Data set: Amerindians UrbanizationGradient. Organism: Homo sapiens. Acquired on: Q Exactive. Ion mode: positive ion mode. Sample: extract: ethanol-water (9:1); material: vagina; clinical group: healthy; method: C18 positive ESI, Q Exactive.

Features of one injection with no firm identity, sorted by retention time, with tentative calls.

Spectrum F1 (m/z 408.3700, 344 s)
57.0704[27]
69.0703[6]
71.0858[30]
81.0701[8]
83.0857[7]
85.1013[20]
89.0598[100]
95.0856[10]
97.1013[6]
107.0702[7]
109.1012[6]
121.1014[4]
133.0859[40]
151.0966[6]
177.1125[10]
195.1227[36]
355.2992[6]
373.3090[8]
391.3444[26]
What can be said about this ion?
Tentatively 2-[2-[2-(2-tetradecoxyethoxy)ethoxy]ethoxy]ethanol, CCCCCCCCCCCCCCOCCOCCOCCOCCO or a related isomer (C22H46O5, [M+NH4]+). Class: Organooxygen compounds.
Fragment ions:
  57.0704 C4H9+
  69.0703 C5H9+
  71.0858 C5H11+
  81.0701 C6H9+
  83.0857 C6H11+
  85.1013 C6H13+
  95.0856 C7H11+
  97.1013 C7H13+
  107.0702 C4H11O3+
  109.1012 C8H13+
  151.0966 C6H15O4+
  195.1227 C8H19O5+
  391.3444 C22H47O5+ (loss of NH3)
Candidates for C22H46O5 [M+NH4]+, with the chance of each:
  2-[2-[2-(2-tetradecoxyethoxy)ethoxy]ethoxy]ethanol, CCCCCCCCCCCCCCOCCOCCOCCOCCO: 0.67
  other: 0.33

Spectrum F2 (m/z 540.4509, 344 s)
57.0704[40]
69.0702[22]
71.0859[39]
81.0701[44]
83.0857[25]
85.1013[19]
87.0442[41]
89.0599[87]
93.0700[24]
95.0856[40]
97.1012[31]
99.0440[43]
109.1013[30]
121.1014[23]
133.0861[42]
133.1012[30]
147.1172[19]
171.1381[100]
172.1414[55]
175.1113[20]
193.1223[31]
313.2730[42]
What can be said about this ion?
Fragments with one fitting formula: 147.1172 C11H15+, 109.1013 C8H13+, 97.1012 C7H13+, 95.0856 C7H11+, 93.0700 C7H9+, 89.0599 C4H9O2+, 87.0442 C4H7O2+, 85.1013 C6H13+, 83.0857 C6H11+, 81.0701 C6H9+, 71.0859 C5H11+, 69.0702 C5H9+, 57.0704 C4H9+. No formula scored well. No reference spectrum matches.

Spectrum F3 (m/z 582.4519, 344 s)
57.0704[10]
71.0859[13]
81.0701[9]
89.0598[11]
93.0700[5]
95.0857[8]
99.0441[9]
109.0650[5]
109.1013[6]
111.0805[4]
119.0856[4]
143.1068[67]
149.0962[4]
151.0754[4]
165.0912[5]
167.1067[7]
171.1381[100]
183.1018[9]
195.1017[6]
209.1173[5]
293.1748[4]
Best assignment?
Candidate ion formulas, none certain: C37H60NO4+, score 0.80. Assuming C37H60NO4+: fragments: 293.1748 C17H25O4+, 209.1173 C12H17O3+, 195.1017 C11H15O3+, 183.1018 C10H15O3+, 171.1381 C10H19O2+, 167.1067 C10H15O2+, 165.0912 C10H13O2+, 151.0754 C9H11O2+, 143.1068 C8H15O2+, 119.0856 C9H11+, 111.0805 C7H11O+, 109.1013 C8H13+, 109.0650 C7H9O+, 99.0441 C5H7O2+, 95.0857 C7H11+, 93.0700 C7H9+, 81.0701 C6H9+, 71.0859 C5H11+, 57.0704 C4H9+. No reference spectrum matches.

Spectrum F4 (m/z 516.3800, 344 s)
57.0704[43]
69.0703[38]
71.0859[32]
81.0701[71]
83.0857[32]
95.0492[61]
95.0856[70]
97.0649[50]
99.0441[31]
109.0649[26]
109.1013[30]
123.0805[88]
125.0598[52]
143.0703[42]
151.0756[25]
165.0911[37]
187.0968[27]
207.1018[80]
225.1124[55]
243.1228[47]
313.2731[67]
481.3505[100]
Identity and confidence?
Fragments with one fitting formula: 109.1013 C8H13+, 95.0856 C7H11+, 83.0857 C6H11+, 81.0701 C6H9+, 71.0859 C5H11+, 69.0703 C5H9+, 57.0704 C4H9+. No formula scored well. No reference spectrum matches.

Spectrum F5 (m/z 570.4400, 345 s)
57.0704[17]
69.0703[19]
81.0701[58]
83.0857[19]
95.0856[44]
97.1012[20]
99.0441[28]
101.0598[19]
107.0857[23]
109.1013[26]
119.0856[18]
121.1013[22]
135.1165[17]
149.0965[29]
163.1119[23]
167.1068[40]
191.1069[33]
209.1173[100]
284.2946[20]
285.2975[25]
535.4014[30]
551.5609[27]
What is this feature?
Mass differences fit H2O + NH3 to 535.4014. Fragments with one fitting formula: 135.1165 C10H15+, 119.0856 C9H11+, 109.1013 C8H13+, 107.0857 C8H11+, 97.1012 C7H13+, 95.0856 C7H11+, 83.0857 C6H11+, 81.0701 C6H9+, 69.0703 C5H9+, 57.0704 C4H9+. No formula scored well. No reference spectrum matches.

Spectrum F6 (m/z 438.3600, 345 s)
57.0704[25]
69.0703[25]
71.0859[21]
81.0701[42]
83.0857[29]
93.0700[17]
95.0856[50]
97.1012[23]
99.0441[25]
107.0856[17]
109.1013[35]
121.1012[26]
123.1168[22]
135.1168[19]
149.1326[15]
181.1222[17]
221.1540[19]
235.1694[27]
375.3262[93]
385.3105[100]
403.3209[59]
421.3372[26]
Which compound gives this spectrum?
Ion C26H48NO4+, likely [M+NH4]+ of C26H44O4; structure open. A better scan would help confirm this.
Fragment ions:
  57.0704 C4H9+
  69.0703 C5H9+
  71.0859 C5H11+
  81.0701 C6H9+
  83.0857 C6H11+
  93.0700 C7H9+
  95.0856 C7H11+
  97.1012 C7H13+
  99.0441 C5H7O2+
  107.0856 C8H11+
  109.1013 C8H13+
  123.1168 C9H15+
  135.1168 C10H15+
  149.1326 C11H17+
  181.1222 C11H17O2+
  221.1540 C14H21O2+
  235.1694 C15H23O2+
  375.3262 C25H43O2+ (loss of CH5NO2)
  385.3105 C26H41O2+ (loss of 2 H2O + NH3)
  403.3209 C26H43O3+ (loss of H2O + NH3)

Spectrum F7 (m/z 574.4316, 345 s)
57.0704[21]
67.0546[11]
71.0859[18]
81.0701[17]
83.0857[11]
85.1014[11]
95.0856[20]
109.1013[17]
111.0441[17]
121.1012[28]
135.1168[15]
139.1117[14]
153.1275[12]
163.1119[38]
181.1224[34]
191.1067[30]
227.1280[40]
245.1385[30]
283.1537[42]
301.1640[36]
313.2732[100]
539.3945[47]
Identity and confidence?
Ion formula probably C31H60NO8+.
Fragment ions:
  57.0704 C4H9+
  67.0546 C5H7+
  71.0859 C5H11+
  81.0701 C6H9+
  83.0857 C6H11+
  85.1014 C6H13+
  95.0856 C7H11+
  109.1013 C8H13+
  111.0441 C6H7O2+
  135.1168 C10H15+
  139.1117 C9H15O+
  153.1275 C10H17O+
  163.1119 C11H15O+
  181.1224 C11H17O2+
  191.1067 C12H15O2+
  227.1280 C12H19O4+
  245.1385 C12H21O5+
  283.1537 C15H23O5+
  301.1640 C15H25O6+
  313.2732 C19H37O3+
  539.3945 C31H55O7+ (loss of H2O + NH3)

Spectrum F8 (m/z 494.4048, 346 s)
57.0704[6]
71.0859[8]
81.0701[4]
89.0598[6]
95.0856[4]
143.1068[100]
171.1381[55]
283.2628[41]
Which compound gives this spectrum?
Tentatively CCCCCCCCCCCCCCCC(=O)OCCOCCOCCOCCOCCO or a related isomer (C26H52O7, [M+NH4]+).
Fragment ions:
  57.0704 C4H9+
  71.0859 C5H11+
  81.0701 C6H9+
  95.0856 C7H11+
  143.1068 C8H15O2+
  171.1381 C10H19O2+
Candidates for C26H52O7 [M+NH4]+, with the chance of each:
  CCCCCCCCCCCCCCCC(=O)OCCOCCOCCOCCOCCO: 0.51
  other: 0.49

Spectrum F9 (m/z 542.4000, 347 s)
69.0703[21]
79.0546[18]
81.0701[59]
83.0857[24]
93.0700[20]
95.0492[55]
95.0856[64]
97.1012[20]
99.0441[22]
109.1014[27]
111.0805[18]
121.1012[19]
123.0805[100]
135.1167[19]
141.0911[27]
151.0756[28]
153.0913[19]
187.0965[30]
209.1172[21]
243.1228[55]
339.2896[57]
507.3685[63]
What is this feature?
Fragments with one fitting formula: 135.1167 C10H15+, 109.1014 C8H13+, 97.1012 C7H13+, 95.0856 C7H11+, 93.0700 C7H9+, 83.0857 C6H11+, 81.0701 C6H9+, 79.0546 C6H7+, 69.0703 C5H9+. No formula scored well. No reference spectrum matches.

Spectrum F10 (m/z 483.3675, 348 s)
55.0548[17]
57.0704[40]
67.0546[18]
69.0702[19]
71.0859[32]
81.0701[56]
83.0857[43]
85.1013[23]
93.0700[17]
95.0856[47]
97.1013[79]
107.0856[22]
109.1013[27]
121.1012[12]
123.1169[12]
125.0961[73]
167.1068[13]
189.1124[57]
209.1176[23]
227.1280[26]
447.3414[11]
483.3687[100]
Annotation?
Ion formula probably C28H51O6+. Possibly formed in the source.
Fragment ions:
  55.0548 C4H7+
  57.0704 C4H9+
  67.0546 C5H7+
  69.0702 C5H9+
  71.0859 C5H11+
  81.0701 C6H9+
  83.0857 C6H11+
  85.1013 C6H13+
  93.0700 C7H9+
  95.0856 C7H11+
  97.1013 C7H13+
  107.0856 C8H11+
  109.1013 C8H13+
  123.1169 C9H15+
  167.1068 C10H15O2+
  189.1124 C9H17O4+
  209.1176 C12H17O3+
  227.1280 C12H19O4+
  483.3687 precursor

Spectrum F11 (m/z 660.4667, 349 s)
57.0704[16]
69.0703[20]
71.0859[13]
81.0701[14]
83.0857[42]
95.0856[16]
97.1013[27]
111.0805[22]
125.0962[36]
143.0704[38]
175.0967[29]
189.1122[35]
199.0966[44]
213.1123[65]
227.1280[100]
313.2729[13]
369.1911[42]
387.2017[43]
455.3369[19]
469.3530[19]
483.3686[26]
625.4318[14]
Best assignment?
Ion formula probably C35H66NO10+.
Fragment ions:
  57.0704 C4H9+
  69.0703 C5H9+
  71.0859 C5H11+
  81.0701 C6H9+
  83.0857 C6H11+
  95.0856 C7H11+
  97.1013 C7H13+
  111.0805 C7H11O+
  143.0704 C7H11O3+
  175.0967 C8H15O4+
  189.1122 C9H17O4+
  199.0966 C10H15O4+
  213.1123 C11H17O4+
  227.1280 C12H19O4+
  313.2729 C19H37O3+
  387.2017 C19H31O8+
  455.3369 C26H47O6+
  469.3530 C27H49O6+
  483.3686 C28H51O6+
  625.4318 C35H61O9+ (loss of H2O + NH3)

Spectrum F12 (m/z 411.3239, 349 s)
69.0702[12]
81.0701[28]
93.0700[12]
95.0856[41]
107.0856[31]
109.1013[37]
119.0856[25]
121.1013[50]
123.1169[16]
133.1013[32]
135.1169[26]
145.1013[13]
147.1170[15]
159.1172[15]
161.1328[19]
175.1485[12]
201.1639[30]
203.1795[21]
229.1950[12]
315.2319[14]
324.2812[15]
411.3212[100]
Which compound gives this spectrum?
Fragments with one fitting formula: 161.1328 C12H17+, 159.1172 C12H15+, 147.1170 C11H15+, 145.1013 C11H13+, 135.1169 C10H15+, 123.1169 C9H15+, 119.0856 C9H11+, 109.1013 C8H13+, 107.0856 C8H11+, 95.0856 C7H11+, 93.0700 C7H9+, 81.0701 C6H9+, 69.0702 C5H9+. Candidate ion formulas, none certain: C28H43O2+, score 0.46. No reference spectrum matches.

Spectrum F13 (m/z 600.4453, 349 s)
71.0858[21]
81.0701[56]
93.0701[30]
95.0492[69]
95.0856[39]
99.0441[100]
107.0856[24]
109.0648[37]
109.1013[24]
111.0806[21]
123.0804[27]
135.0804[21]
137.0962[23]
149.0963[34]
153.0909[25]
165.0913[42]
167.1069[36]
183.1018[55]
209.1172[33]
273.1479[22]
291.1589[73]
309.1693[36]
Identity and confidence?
Ion C33H62NO8+, likely [M+NH4]+ of C33H58O8; structure open.
Fragment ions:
  71.0858 C5H11+
  81.0701 C6H9+
  93.0701 C7H9+
  95.0492 C6H7O+
  95.0856 C7H11+
  99.0441 C5H7O2+
  107.0856 C8H11+
  109.0648 C7H9O+
  109.1013 C8H13+
  111.0806 C7H11O+
  137.0962 C9H13O+
  153.0909 C9H13O2+
  165.0913 C10H13O2+
  167.1069 C10H15O2+
  183.1018 C10H15O3+
  209.1172 C12H17O3+
  273.1479 C17H21O3+
  291.1589 C17H23O4+
  309.1693 C17H25O5+

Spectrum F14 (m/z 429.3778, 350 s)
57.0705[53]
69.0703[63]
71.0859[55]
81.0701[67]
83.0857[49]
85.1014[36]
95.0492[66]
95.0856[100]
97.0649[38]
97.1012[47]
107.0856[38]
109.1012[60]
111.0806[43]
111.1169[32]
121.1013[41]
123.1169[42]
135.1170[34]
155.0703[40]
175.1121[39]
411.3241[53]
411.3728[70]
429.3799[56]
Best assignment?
Fragments with one fitting formula: 135.1170 C10H15+, 123.1169 C9H15+, 111.1169 C8H15+, 109.1012 C8H13+, 107.0856 C8H11+, 97.1012 C7H13+, 95.0856 C7H11+, 85.1014 C6H13+, 83.0857 C6H11+, 81.0701 C6H9+, 71.0859 C5H11+, 69.0703 C5H9+, 57.0705 C4H9+. No formula scored well. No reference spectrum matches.

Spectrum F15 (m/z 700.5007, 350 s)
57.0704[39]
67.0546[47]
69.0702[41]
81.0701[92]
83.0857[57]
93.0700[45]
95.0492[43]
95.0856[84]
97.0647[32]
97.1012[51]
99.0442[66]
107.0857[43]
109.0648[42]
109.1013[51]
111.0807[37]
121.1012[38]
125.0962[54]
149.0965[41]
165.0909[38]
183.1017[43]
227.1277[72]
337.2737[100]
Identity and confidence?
Ion formula probably C38H70NO10+.
Fragment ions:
  57.0704 C4H9+
  67.0546 C5H7+
  69.0702 C5H9+
  81.0701 C6H9+
  83.0857 C6H11+
  93.0700 C7H9+
  95.0492 C6H7O+
  95.0856 C7H11+
  97.0647 C6H9O+
  97.1012 C7H13+
  99.0442 C5H7O2+
  107.0857 C8H11+
  109.0648 C7H9O+
  109.1013 C8H13+
  111.0807 C7H11O+
  165.0909 C10H13O2+
  183.1017 C10H15O3+
  227.1277 C12H19O4+
  337.2737 C21H37O3+
